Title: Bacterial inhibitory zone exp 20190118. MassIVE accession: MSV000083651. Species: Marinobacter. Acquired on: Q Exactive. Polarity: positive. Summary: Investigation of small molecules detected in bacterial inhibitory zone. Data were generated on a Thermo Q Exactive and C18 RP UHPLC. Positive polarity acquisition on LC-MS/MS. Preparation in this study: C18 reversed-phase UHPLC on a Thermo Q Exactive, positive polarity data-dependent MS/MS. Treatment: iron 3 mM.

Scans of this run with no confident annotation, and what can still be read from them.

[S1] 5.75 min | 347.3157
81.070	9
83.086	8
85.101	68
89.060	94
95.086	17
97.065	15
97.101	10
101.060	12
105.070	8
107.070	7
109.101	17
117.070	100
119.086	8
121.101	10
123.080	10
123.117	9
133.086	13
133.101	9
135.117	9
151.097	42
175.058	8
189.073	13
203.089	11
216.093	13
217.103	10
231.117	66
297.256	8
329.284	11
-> Composition C20H43O4+; not identified further. Likely class: Organooxygen compounds.
Peak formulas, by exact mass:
  m/z 151.097 C6H15O4+ (loss of C14H28)
  m/z 135.117 C10H15+
  m/z 133.101 C10H13+
  m/z 123.117 C9H15+
  m/z 121.101 C9H13+
  m/z 119.086 C9H11+
  m/z 109.101 C8H13+
  m/z 107.070 C4H11O3+
  m/z 105.070 C8H9+
  m/z 101.060 C5H9O2+
  m/z 97.101 C7H13+
  m/z 97.065 C6H9O+
  m/z 95.086 C7H11+
  m/z 85.101 C6H13+
  m/z 83.086 C6H11+
  m/z 81.070 C6H9+

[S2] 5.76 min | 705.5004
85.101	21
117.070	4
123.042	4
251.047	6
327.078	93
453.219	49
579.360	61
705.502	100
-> Ion formula probably C45H70O4P+.
Possible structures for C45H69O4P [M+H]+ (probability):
  tris(2-nonylphenyl) phosphate, CCCCCCCCCc1ccccc1OP(=O)(Oc1ccccc1CCCCCCCCC)Oc1ccccc1CCCCCCCCC: 0.09
  tris[2-(7-methyloctyl)phenyl] phosphate, CC(C)CCCCCCc1ccccc1OP(=O)(Oc1ccccc1CCCCCCC(C)C)Oc1ccccc1CCCCCCC(C)C: 0.07
  tris(4-nonylphenyl) phosphate, CCCCCCCCCc1ccc(OP(=O)(Oc2ccc(CCCCCCCCC)cc2)Oc2ccc(CCCCCCCCC)cc2)cc1: 0.07
  CCCCCCC(C)(C)c1ccc(OP(=O)(Oc2ccc(C(C)(C)CCCCCC)cc2)Oc2ccc(C(C)(C)CCCCCC)cc2)cc1 (in silico): 0.04
  none of these: 0.73
Peak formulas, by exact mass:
  m/z 705.502 C45H70O4P+ precursor
  m/z 579.360 C36H52O4P+ (loss of C9H18)
  m/z 453.219 C27H34O4P+
  m/z 327.078 C18H16O4P+
  m/z 251.047 C12H12O4P+
  m/z 117.070 C9H9+
  m/z 85.101 C6H13+

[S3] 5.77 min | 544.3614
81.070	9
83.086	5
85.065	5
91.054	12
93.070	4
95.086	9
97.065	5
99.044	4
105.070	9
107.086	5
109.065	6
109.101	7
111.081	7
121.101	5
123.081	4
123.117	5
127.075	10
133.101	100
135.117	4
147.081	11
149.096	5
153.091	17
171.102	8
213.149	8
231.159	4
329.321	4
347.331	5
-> Likely formula C32H46O6 ([M+NH4]+, ion C32H50NO6+).
Peak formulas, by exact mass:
  m/z 347.331 C24H43O+ (loss of C8H7NO5)
  m/z 329.321 C24H41+
  m/z 231.159 C12H23O4+
  m/z 213.149 C12H21O3+
  m/z 171.102 C9H15O3+
  m/z 153.091 C9H13O2+
  m/z 149.096 C10H13O+
  m/z 147.081 C10H11O+
  m/z 133.101 C10H13+
  m/z 127.075 C7H11O2+
  m/z 123.117 C9H15+
  m/z 121.101 C9H13+
  m/z 111.081 C7H11O+
  m/z 109.101 C8H13+
  m/z 109.065 C7H9O+
  m/z 107.086 C8H11+
  m/z 105.070 C8H9+
  m/z 97.065 C6H9O+
  m/z 95.086 C7H11+
  m/z 91.054 C7H7+
  m/z 85.065 C5H9O+
  m/z 83.086 C6H11+
  m/z 81.070 C6H9+

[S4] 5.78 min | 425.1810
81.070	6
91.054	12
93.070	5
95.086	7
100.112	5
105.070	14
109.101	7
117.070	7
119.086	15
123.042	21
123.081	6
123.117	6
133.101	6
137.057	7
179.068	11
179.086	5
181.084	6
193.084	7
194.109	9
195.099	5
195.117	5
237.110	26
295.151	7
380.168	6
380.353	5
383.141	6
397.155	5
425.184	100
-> Low-mass fragments fit 133.101 C10H13+, 123.117 C9H15+, 119.086 C9H11+, 117.070 C9H9+, 109.101 C8H13+, 105.070 C8H9+, 100.112 C6H14N+, 95.086 C7H11+, 93.070 C7H9+, 91.054 C7H7+, 81.070 C6H9+.

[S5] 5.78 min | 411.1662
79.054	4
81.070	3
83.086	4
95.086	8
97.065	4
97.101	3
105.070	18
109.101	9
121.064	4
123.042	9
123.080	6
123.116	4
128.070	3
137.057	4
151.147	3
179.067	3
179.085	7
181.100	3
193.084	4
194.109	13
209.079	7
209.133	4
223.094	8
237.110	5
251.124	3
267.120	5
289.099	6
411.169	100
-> Low-mass fragments fit 151.147 C11H19+, 123.116 C9H15+, 109.101 C8H13+, 105.070 C8H9+, 97.101 C7H13+, 97.065 C6H9O+, 95.086 C7H11+, 83.086 C6H11+, 81.070 C6H9+, 79.054 C6H7+.

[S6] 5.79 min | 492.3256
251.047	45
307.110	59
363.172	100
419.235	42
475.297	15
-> [M+NH4]+ of C28H43O4P; best candidate, uncertain: bis(2,4-ditert-butylphenyl) hydrogen phosphate, CC(C)(C)c1ccc(OP(=O)(O)Oc2ccc(C(C)(C)C)cc2C(C)(C)C)c(C(C)(C)C)c1. Likely class: Organic phosphoric acids and derivatives.
Possible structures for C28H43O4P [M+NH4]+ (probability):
  bis(2,4-ditert-butylphenyl) hydrogen phosphate, CC(C)(C)c1ccc(OP(=O)(O)Oc2ccc(C(C)(C)C)cc2C(C)(C)C)c(C(C)(C)C)c1: 0.64
  bis(2,6-ditert-butylphenyl) hydrogen phosphate, CC(C)(C)c1cccc(C(C)(C)C)c1OP(=O)(O)Oc1c(C(C)(C)C)cccc1C(C)(C)C: 0.04
  bis(3,5-ditert-butylphenyl) hydrogen phosphate, CC(C)(C)c1cc(OP(=O)(O)Oc2cc(C(C)(C)C)cc(C(C)(C)C)c2)cc(C(C)(C)C)c1: 0.03
  none of these: 0.29
Peak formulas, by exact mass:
  m/z 475.297 C28H44O4P+ (loss of NH3)
  m/z 419.235 C24H36O4P+ (loss of C4H11N)
  m/z 363.172 C20H28O4P+ (loss of C8H19N)
  m/z 307.110 C16H20O4P+ (loss of C12H27N)
  m/z 251.047 C12H12O4P+

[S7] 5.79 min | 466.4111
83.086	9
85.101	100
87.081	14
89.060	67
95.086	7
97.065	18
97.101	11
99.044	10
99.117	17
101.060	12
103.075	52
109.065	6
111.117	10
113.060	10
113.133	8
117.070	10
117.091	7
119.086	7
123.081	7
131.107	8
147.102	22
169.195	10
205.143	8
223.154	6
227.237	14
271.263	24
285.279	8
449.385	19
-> Likely formula C25H52O6 ([M+NH4]+, ion C25H56NO6+).
Possible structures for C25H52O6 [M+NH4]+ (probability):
  CCCCCCCCCCCCOCC(C)OCC(C)OCC(C)OCCOCCO: 0.14
  none of these: 0.86
Peak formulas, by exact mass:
  m/z 449.385 C25H53O6+ (loss of NH3)
  m/z 227.237 C15H31O+
  m/z 223.154 C10H23O5+
  m/z 205.143 C10H21O4+
  m/z 169.195 C12H25+
  m/z 147.102 C7H15O3+
  m/z 131.107 C7H15O2+
  m/z 119.086 C9H11+
  m/z 117.091 C6H13O2+
  m/z 117.070 C9H9+
  m/z 113.133 C8H17+
  m/z 113.060 C6H9O2+
  m/z 111.117 C8H15+
  m/z 109.065 C7H9O+
  m/z 103.075 C5H11O2+
  m/z 101.060 C5H9O2+
  m/z 99.117 C7H15+
  m/z 99.044 C5H7O2+
  m/z 97.101 C7H13+
  m/z 97.065 C6H9O+
  m/z 95.086 C7H11+
  m/z 87.081 C5H11O+
  m/z 85.101 C6H13+
  m/z 83.086 C6H11+

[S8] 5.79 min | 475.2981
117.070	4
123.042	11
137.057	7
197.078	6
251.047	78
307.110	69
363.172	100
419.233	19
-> [M+H]+ of C28H43O4P; best candidate, uncertain: bis(2,4-ditert-butylphenyl) hydrogen phosphate, CC(C)(C)c1ccc(OP(=O)(O)Oc2ccc(C(C)(C)C)cc2C(C)(C)C)c(C(C)(C)C)c1. Likely class: Organic phosphoric acids and derivatives.
Possible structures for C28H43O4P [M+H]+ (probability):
  bis(2,4-ditert-butylphenyl) hydrogen phosphate, CC(C)(C)c1ccc(OP(=O)(O)Oc2ccc(C(C)(C)C)cc2C(C)(C)C)c(C(C)(C)C)c1: 0.58
  none of these: 0.42
Peak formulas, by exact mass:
  m/z 419.233 C24H36O4P+ (loss of C4H8)
  m/z 363.172 C20H28O4P+ (loss of C8H16)
  m/z 307.110 C16H20O4P+ (loss of C12H24)
  m/z 251.047 C12H12O4P+
  m/z 117.070 C9H9+

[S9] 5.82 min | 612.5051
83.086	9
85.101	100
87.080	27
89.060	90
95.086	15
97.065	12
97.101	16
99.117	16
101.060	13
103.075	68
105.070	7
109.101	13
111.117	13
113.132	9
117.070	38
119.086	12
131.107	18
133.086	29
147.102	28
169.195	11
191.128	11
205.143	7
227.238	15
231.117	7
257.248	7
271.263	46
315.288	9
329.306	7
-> Ion formula probably C32H70NO9+.
Possible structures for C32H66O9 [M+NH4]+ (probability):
  CCCCCCCCCCCCOCC(C)OCC(C)OCC(C)OCC(C)OCCOCCOCCOCCO: 0.10
  none of these: 0.90
Peak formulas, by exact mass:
  m/z 329.306 C20H41O3+
  m/z 315.288 C19H39O3+
  m/z 271.263 C17H35O2+
  m/z 257.248 C16H33O2+
  m/z 227.238 C15H31O+
  m/z 205.143 C10H21O4+
  m/z 191.128 C9H19O4+
  m/z 169.195 C12H25+
  m/z 147.102 C7H15O3+
  m/z 131.107 C7H15O2+
  m/z 119.086 C9H11+
  m/z 117.070 C9H9+
  m/z 113.132 C8H17+
  m/z 111.117 C8H15+
  m/z 109.101 C8H13+
  m/z 105.070 C8H9+
  m/z 103.075 C5H11O2+
  m/z 101.060 C5H9O2+
  m/z 99.117 C7H15+
  m/z 97.101 C7H13+
  m/z 97.065 C6H9O+
  m/z 95.086 C7H11+
  m/z 87.080 C5H11O+
  m/z 85.101 C6H13+
  m/z 83.086 C6H11+

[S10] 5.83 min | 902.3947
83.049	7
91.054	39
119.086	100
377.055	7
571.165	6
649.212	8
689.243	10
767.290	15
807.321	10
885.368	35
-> [M+NH4]+ of C53H58O8P2, probably CC(C)(c1ccccc1)c1ccc(OP2(=O)OCC3(CO2)COP(=O)(Oc2ccc(C(C)(C)c4ccccc4)cc2C(C)(C)c2ccccc2)OC3)c(C(C)(C)c2ccccc2)c1.
Peak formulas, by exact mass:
  m/z 885.368 C53H59O8P2+ (loss of NH3)
  m/z 807.321 C47H53O8P2+ (loss of C6H9N)
  m/z 767.290 C44H49O8P2+ (loss of C9H13N)
  m/z 689.243 C38H43O8P2+
  m/z 377.055 C14H19O8P2+
  m/z 119.086 C9H11+ (piece *C(C)(C)c1ccccc1)
  m/z 91.054 C7H7+
  m/z 83.049 C5H7O+

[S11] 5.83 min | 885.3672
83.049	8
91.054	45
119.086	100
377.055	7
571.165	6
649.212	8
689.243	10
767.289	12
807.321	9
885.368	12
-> Low-mass fragments fit 119.086 C9H11+, 91.054 C7H7+, 83.049 C5H7O+.

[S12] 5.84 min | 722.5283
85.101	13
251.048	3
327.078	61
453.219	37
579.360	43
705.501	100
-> Ion formula probably C45H73NO4P+.
Possible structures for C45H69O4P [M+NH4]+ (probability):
  tris(4-nonylphenyl) phosphate, CCCCCCCCCc1ccc(OP(=O)(Oc2ccc(CCCCCCCCC)cc2)Oc2ccc(CCCCCCCCC)cc2)cc1: 0.20
  tris(2-nonylphenyl) phosphate, CCCCCCCCCc1ccccc1OP(=O)(Oc1ccccc1CCCCCCCCC)Oc1ccccc1CCCCCCCCC: 0.05
  (3-nonylphenyl) bis(4-nonylphenyl) phosphate, CCCCCCCCCc1ccc(OP(=O)(Oc2ccc(CCCCCCCCC)cc2)Oc2cccc(CCCCCCCCC)c2)cc1: 0.03
  CC(C)CCCCCCc1ccc(OP(=O)(Oc2ccc(CCCCCCC(C)C)cc2)Oc2ccc(CCCCCCC(C)C)cc2)cc1 (in silico): 0.03
  none of these: 0.69
Peak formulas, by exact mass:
  m/z 705.501 C45H70O4P+ (loss of NH3)
  m/z 579.360 C36H52O4P+ (loss of C9H21N)
  m/z 453.219 C27H34O4P+
  m/z 327.078 C18H16O4P+
  m/z 85.101 C6H13+

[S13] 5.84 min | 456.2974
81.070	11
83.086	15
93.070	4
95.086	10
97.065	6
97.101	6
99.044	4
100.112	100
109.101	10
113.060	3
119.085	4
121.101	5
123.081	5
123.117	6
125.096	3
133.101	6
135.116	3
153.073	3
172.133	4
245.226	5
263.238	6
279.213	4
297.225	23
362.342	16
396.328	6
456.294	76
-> Candidate ion formulas, none certain: C25H46NO2S2+ (score 0.45, explains 100%). Low-mass fragments fit 133.101 C10H13+, 123.117 C9H15+, 109.101 C8H13+, 100.112 C6H14N+, 97.101 C7H13+, 97.065 C6H9O+, 95.086 C7H11+, 83.086 C6H11+, 81.070 C6H9+.

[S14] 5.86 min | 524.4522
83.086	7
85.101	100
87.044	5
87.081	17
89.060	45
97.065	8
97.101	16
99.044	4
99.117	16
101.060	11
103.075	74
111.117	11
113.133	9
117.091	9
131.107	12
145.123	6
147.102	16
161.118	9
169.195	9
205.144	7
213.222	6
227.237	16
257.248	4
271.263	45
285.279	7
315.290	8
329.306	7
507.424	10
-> Tentatively CCCCCCCCCCCCOCC(C)OCC(C)OCC(C)OCC(C)OCCOCCO or a related isomer (C28H58O7, [M+NH4]+). Likely class: Organooxygen compounds.
Possible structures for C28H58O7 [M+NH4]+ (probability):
  CCCCCCCCCCCCOCC(C)OCC(C)OCC(C)OCC(C)OCCOCCO: 0.27
  none of these: 0.73
Peak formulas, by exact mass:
  m/z 507.424 C28H59O7+ (loss of NH3)
  m/z 285.279 C18H37O2+
  m/z 271.263 C17H35O2+
  m/z 257.248 C16H33O2+
  m/z 227.237 C15H31O+
  m/z 213.222 C14H29O+
  m/z 205.144 C10H21O4+
  m/z 169.195 C12H25+
  m/z 161.118 C8H17O3+
  m/z 147.102 C7H15O3+
  m/z 145.123 C8H17O2+
  m/z 131.107 C7H15O2+
  m/z 117.091 C6H13O2+
  m/z 113.133 C8H17+
  m/z 111.117 C8H15+
  m/z 103.075 C5H11O2+
  m/z 101.060 C5H9O2+
  m/z 99.117 C7H15+
  m/z 99.044 C5H7O2+
  m/z 97.101 C7H13+
  m/z 97.065 C6H9O+
  m/z 87.081 C5H11O+
  m/z 87.044 C4H7O2+
  m/z 85.101 C6H13+
  m/z 83.086 C6H11+

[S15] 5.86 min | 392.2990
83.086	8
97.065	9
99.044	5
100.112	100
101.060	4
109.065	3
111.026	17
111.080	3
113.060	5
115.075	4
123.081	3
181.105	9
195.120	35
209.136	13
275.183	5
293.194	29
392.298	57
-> Low-mass fragments fit 100.112 C6H14N+, 83.086 C6H11+.

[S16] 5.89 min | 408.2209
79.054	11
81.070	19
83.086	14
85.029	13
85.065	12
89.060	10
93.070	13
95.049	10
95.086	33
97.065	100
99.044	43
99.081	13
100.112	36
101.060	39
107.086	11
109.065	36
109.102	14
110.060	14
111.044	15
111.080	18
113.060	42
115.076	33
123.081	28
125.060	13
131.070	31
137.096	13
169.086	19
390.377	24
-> Ion formula probably C18H34NO9+.
Peak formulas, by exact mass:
  m/z 169.086 C9H13O3+
  m/z 137.096 C9H13O+
  m/z 131.070 C6H11O3+
  m/z 125.060 C7H9O2+
  m/z 115.076 C6H11O2+
  m/z 113.060 C6H9O2+
  m/z 111.080 C7H11O+
  m/z 111.044 C6H7O2+
  m/z 109.102 C8H13+
  m/z 109.065 C7H9O+
  m/z 107.086 C8H11+
  m/z 101.060 C5H9O2+
  m/z 99.081 C6H11O+
  m/z 99.044 C5H7O2+
  m/z 97.065 C6H9O+
  m/z 95.086 C7H11+
  m/z 95.049 C6H7O+
  m/z 93.070 C7H9+
  m/z 89.060 C4H9O2+
  m/z 85.065 C5H9O+
  m/z 85.029 C4H5O2+
  m/z 83.086 C6H11+
  m/z 81.070 C6H9+
  m/z 79.054 C6H7+

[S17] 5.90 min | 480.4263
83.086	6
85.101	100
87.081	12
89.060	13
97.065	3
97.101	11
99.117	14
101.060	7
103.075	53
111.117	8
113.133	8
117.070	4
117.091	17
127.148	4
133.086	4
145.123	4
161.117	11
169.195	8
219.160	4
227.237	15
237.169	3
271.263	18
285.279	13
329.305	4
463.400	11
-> Likely formula C26H54O6 ([M+NH4]+, ion C26H58NO6+). Likely class: Organooxygen compounds.
Possible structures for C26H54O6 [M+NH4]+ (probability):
  CCCCCCCCCCCCOCCOCC(C)OCC(C)OCC(C)OCC(C)O (in silico): 0.10
  none of these: 0.90
Peak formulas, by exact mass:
  m/z 463.400 C26H55O6+ (loss of NH3)
  m/z 227.237 C15H31O+
  m/z 169.195 C12H25+
  m/z 161.117 C8H17O3+
  m/z 117.091 C6H13O2+
  m/z 117.070 C9H9+
  m/z 113.133 C8H17+
  m/z 111.117 C8H15+
  m/z 103.075 C5H11O2+
  m/z 101.060 C5H9O2+
  m/z 99.117 C7H15+
  m/z 97.101 C7H13+
  m/z 87.081 C5H11O+
  m/z 85.101 C6H13+
  m/z 83.086 C6H11+

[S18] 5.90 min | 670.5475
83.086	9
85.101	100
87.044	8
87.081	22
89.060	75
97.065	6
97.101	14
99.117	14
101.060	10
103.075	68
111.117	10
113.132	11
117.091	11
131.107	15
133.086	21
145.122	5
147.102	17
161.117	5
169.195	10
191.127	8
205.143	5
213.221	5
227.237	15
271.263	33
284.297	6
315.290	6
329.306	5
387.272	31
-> Tentatively CCCCCCCCCCCCOCC(C)OCC(C)OCC(C)OCC(C)OCC(C)OCCOCCOCCOCCO or a related isomer (C35H72O10, [M+NH4]+). Likely class: Organooxygen compounds.
Peak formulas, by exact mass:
  m/z 329.306 C20H41O3+
  m/z 315.290 C19H39O3+
  m/z 271.263 C17H35O2+
  m/z 227.237 C15H31O+
  m/z 213.221 C14H29O+
  m/z 205.143 C10H21O4+
  m/z 191.127 C9H19O4+
  m/z 169.195 C12H25+
  m/z 161.117 C8H17O3+
  m/z 147.102 C7H15O3+
  m/z 145.122 C8H17O2+
  m/z 131.107 C7H15O2+
  m/z 117.091 C6H13O2+
  m/z 113.132 C8H17+
  m/z 111.117 C8H15+
  m/z 103.075 C5H11O2+
  m/z 101.060 C5H9O2+
  m/z 99.117 C7H15+
  m/z 97.101 C7H13+
  m/z 97.065 C6H9O+
  m/z 87.081 C5H11O+
  m/z 87.044 C4H7O2+
  m/z 85.101 C6H13+
  m/z 83.086 C6H11+

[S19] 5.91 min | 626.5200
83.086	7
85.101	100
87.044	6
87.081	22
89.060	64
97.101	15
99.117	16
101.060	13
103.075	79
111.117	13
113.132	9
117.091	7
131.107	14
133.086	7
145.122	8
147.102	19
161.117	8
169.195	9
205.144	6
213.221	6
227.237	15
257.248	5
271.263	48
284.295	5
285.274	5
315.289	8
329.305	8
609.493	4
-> Tentatively CCCCCCCCCCCCOCC(C)OCC(C)OCC(C)OCC(C)OCC(C)OCCOCCOCCO or a related isomer (C33H68O9, [M+NH4]+). Likely class: Organooxygen compounds.
Possible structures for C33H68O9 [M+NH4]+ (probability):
  CCCCCCCCCCCCOCC(C)OCC(C)OCC(C)OCC(C)OCC(C)OCCOCCOCCO: 0.27
  none of these: 0.73
Peak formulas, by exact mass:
  m/z 609.493 C33H69O9+ (loss of NH3)
  m/z 329.305 C20H41O3+
  m/z 315.289 C19H39O3+
  m/z 284.295 C18H38NO+
  m/z 271.263 C17H35O2+
  m/z 257.248 C16H33O2+
  m/z 227.237 C15H31O+
  m/z 213.221 C14H29O+
  m/z 205.144 C10H21O4+
  m/z 169.195 C12H25+
  m/z 161.117 C8H17O3+
  m/z 147.102 C7H15O3+
  m/z 145.122 C8H17O2+
  m/z 131.107 C7H15O2+
  m/z 117.091 C6H13O2+
  m/z 113.132 C8H17+
  m/z 111.117 C8H15+
  m/z 103.075 C5H11O2+
  m/z 101.060 C5H9O2+
  m/z 99.117 C7H15+
  m/z 97.101 C7H13+
  m/z 87.081 C5H11O+
  m/z 87.044 C4H7O2+
  m/z 85.101 C6H13+
  m/z 83.086 C6H11+
